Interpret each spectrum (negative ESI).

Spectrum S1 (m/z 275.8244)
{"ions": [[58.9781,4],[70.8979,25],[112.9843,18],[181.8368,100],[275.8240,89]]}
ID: Reads as inorganic or metal-containing ion. A better scan would help confirm this. Confidence 0.78. Retention 34.8 min. CE 21.5.

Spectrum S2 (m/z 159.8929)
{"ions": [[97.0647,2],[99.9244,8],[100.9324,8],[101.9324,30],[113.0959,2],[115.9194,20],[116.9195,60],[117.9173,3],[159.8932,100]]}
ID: Reads as inorganic or metal-containing ion. Confidence 0.80. The spectrum may be mixed. Retention 34.8 min. CE 21.5.

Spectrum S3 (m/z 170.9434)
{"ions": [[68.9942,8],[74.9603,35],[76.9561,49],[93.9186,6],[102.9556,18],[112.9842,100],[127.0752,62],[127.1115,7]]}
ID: Reads as inorganic or metal-containing ion. Confidence 0.80. The spectrum may be mixed. Retention 34.8 min. CE 21.5.

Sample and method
Organism: Solanum lycopersicum
Acquired on: Thermo Q Exactive Plus Orbitrap
Material: roots
Strain: Moneymaker
Method: C30 reversed phase, negative mode
Extract: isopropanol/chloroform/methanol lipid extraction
Treatment: control (no waterlogging)
Data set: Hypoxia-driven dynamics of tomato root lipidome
